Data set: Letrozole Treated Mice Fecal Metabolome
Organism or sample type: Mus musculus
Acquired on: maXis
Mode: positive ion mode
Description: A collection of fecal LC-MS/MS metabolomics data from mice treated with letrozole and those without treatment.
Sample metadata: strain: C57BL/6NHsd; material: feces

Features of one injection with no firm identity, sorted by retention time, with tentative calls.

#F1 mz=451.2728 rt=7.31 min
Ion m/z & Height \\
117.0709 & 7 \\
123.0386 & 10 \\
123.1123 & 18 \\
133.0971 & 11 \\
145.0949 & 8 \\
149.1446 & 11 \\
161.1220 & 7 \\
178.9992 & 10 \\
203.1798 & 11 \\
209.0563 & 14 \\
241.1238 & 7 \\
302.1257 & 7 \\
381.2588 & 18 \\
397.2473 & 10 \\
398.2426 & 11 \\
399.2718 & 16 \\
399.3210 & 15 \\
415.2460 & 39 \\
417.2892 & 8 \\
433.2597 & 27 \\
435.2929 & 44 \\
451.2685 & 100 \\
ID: Losses from the precursor: H2O to 433.2597. Low-mass fragments fit 145.0949 C6H13N2O2+. No confident formula. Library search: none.

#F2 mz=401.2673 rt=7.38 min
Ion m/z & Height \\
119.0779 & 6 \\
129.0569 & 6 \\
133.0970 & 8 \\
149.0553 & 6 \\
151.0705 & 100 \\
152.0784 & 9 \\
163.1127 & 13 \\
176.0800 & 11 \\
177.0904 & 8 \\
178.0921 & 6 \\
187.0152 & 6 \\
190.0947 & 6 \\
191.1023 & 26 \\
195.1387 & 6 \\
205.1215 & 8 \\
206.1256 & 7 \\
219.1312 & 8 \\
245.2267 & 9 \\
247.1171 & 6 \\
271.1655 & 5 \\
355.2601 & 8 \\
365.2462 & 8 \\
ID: Best ion formula, uncertain: C25H37O4+. This scan alone may not settle the call. Some main peaks are unassigned, so the spectrum may be mixed.

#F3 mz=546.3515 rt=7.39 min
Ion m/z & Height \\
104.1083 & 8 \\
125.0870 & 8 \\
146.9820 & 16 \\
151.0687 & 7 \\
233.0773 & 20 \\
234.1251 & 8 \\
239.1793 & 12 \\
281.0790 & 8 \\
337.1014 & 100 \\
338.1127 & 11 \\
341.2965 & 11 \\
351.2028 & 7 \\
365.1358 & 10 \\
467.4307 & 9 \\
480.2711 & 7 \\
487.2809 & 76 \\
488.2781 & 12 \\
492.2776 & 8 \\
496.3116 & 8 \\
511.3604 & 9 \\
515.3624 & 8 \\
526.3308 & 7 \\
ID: Best ion formula, uncertain: C26H54NNaO7P+.

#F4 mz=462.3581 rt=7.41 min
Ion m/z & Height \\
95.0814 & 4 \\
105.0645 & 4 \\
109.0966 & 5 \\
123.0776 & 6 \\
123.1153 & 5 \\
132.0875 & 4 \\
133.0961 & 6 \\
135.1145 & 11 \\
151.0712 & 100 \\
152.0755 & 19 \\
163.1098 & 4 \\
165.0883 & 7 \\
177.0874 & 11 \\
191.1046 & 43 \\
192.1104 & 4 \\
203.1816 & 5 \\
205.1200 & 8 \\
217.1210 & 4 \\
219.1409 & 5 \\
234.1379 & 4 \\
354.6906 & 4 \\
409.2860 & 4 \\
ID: The ion is C28H48NO4+. This scan alone may not settle the call. Some main peaks are unassigned, so the spectrum may be mixed.

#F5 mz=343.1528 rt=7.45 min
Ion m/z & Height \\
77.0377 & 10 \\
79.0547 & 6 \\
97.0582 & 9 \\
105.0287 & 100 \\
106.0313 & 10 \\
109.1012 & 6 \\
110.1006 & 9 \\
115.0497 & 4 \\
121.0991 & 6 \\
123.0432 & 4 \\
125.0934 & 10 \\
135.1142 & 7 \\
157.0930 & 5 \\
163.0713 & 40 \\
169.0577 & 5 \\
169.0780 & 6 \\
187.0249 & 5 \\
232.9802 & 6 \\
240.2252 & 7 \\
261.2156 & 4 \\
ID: The ion is C20H23O5+. Some main peaks are unassigned, so the spectrum may be mixed.

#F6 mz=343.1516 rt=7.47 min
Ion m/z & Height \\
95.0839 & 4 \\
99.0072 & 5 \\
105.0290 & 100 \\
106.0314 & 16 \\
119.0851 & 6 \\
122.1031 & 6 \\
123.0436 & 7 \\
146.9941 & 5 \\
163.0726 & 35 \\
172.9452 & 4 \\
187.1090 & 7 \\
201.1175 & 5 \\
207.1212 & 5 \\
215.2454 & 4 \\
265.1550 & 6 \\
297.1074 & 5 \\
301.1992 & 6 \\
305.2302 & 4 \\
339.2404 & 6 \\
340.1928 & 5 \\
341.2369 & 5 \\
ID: The ion is C20H23O5+. Some main peaks are unassigned, so the spectrum may be mixed.

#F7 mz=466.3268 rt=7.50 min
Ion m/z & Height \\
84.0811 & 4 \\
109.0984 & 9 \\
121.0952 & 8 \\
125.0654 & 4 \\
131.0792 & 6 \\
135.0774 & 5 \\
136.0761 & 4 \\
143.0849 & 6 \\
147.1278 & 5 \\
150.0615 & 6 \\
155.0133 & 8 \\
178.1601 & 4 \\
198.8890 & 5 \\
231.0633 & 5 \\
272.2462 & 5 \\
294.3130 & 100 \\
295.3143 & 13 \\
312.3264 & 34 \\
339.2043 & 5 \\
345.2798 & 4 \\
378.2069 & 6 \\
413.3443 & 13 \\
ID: Probably LPE O-18:1, C23H48NO6P, as [M+H]+. Estimated probability 0.74.
Annotated peaks: m/z 294.3130 C20H40N+ (loss of C3H9O6P) | m/z 143.0849 C11H11+

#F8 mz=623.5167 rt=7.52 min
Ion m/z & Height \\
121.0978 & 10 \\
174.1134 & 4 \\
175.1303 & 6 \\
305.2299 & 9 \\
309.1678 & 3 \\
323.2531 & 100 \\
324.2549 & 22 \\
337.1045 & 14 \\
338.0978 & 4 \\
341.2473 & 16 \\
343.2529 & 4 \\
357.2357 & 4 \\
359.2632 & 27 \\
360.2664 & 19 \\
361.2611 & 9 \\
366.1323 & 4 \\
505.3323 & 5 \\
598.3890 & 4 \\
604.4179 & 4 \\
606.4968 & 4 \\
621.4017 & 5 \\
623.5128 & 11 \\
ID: The ion is C36H72NaO6+. This scan alone may not settle the call. Estimated probability 0.94.
Annotated peaks: m/z 623.5128 precursor | m/z 305.2299 C16H33O5+ | m/z 175.1303 C9H19O3+

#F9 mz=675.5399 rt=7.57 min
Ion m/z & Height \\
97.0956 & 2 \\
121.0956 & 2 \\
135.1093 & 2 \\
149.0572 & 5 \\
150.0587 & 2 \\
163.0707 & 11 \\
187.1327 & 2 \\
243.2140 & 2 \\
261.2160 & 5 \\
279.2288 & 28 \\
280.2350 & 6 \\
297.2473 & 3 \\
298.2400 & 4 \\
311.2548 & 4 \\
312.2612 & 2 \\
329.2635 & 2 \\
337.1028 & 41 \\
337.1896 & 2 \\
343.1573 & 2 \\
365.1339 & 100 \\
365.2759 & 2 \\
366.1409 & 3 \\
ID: Ranked ion formulas (unconfirmed): C37H76N2O6P+ (91% of fragment height). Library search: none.

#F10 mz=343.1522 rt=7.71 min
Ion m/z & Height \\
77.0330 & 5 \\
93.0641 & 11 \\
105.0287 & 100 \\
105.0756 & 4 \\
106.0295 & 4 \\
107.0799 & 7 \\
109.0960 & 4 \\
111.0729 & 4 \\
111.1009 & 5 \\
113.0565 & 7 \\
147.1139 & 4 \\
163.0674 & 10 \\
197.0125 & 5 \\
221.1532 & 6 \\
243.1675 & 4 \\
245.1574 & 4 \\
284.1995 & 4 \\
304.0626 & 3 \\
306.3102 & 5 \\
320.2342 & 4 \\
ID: Best ion formula, uncertain: C20H23O5+. Some main peaks are unassigned, so the spectrum may be mixed.

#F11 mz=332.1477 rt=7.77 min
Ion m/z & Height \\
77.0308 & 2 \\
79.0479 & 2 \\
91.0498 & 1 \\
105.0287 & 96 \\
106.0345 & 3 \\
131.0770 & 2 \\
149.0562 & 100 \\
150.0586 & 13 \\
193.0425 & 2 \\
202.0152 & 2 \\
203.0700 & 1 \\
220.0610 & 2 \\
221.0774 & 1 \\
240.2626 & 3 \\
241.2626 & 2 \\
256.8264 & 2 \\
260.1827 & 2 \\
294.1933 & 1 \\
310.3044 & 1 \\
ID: The ion is C18H22NO5+. Another ion of the same compound would help confirm this. Some main peaks are unassigned, so the spectrum may be mixed.

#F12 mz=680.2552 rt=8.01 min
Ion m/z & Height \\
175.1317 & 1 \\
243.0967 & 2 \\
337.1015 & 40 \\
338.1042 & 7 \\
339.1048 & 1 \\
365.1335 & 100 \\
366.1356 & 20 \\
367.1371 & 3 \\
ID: Ranked ion formulas (unconfirmed): C32H42NO15+ (96% of fragment height). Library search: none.

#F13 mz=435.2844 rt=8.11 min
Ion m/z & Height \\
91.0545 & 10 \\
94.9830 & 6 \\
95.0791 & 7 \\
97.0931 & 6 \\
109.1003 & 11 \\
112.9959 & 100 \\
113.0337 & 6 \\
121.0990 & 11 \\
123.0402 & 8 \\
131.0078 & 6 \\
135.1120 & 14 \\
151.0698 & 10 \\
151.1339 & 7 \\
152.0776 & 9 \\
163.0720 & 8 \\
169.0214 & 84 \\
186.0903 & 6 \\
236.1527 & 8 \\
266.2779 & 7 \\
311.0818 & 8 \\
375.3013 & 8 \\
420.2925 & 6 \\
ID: Best ion formula, uncertain: C24H39N2O5+. Estimated probability 0.55.
Annotated peaks: m/z 186.0903 C12H12NO+ | m/z 169.0214 C6H5N2O4+ | m/z 151.0698 C4H11N2O4+ | m/z 135.1120 C5H15N2O2+ | m/z 131.0078 C3H3N2O4+ | m/z 121.0990 C9H13+ | m/z 113.0337 C4H5N2O2+ | m/z 112.9959 C3HN2O3+ | m/z 109.1003 C8H13+

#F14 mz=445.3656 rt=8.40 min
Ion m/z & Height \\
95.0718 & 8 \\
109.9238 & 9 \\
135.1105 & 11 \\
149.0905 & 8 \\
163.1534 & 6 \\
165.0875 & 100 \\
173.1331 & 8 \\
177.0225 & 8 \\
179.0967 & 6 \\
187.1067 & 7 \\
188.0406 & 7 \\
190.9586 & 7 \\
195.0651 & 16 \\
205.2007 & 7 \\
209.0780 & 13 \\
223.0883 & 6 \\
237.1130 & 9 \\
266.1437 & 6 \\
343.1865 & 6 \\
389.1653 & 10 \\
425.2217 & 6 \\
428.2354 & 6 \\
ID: Best ion formula, uncertain: C29H49O3+. Some main peaks are unassigned, so the spectrum may be mixed.

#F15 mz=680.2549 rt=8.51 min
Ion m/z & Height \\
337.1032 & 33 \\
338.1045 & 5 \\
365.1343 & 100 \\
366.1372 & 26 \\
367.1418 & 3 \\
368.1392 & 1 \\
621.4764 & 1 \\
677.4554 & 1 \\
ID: Ranked ion formulas (unconfirmed): C32H42NO15+ (92% of fragment height). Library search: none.

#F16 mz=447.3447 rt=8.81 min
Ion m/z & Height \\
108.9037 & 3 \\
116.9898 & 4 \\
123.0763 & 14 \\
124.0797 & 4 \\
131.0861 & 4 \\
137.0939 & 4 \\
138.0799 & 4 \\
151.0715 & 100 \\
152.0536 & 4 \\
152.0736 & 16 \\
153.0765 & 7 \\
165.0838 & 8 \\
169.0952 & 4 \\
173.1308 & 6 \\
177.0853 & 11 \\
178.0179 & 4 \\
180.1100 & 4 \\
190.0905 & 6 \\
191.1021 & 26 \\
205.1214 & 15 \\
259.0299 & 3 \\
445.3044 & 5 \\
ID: The ion is C28H47O4+. This scan alone may not settle the call. Some main peaks are unassigned, so the spectrum may be mixed.

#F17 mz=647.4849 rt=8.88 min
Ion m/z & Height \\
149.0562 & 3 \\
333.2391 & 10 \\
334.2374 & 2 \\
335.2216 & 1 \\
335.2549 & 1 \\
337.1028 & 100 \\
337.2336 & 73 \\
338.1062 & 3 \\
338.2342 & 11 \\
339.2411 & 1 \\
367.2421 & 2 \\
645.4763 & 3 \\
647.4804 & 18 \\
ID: Best ion formula, uncertain: C37H68NaO7+. Another ion of the same compound would help confirm this.

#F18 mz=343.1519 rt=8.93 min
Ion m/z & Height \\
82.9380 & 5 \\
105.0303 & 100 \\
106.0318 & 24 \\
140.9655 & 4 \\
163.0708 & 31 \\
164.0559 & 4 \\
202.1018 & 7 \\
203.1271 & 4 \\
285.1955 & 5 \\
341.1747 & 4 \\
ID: The ion is C20H23O5+. This scan alone may not settle the call. Some main peaks are unassigned, so the spectrum may be mixed.

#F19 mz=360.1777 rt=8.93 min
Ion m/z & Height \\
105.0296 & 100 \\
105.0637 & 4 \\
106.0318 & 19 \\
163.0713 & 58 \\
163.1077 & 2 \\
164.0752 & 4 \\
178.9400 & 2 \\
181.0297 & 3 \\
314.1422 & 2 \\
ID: Best ion formula, uncertain: C20H26NO5+. This scan alone may not settle the call. Some main peaks are unassigned, so the spectrum may be mixed.

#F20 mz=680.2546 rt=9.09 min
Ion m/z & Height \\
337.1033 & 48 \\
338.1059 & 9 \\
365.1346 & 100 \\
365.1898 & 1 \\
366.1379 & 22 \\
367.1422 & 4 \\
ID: Ranked ion formulas (unconfirmed): C32H42NO15+ (100% of fragment height). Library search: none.

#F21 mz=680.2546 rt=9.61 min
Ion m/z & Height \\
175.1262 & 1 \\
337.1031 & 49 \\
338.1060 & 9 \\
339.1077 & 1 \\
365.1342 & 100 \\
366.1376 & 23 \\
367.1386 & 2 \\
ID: Ranked ion formulas (unconfirmed): C32H42NO15+ (96% of fragment height). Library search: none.

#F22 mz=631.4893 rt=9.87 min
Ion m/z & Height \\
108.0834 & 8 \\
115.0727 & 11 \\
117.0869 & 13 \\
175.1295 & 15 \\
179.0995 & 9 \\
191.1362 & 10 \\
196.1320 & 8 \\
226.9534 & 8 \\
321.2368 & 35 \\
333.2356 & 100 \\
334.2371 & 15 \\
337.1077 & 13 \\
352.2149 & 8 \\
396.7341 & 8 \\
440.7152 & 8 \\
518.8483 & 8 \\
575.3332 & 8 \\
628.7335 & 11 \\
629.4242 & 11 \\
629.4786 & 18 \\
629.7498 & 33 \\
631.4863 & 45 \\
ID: Best ion formula, uncertain: C37H68NaO6+. This scan alone may not settle the call.
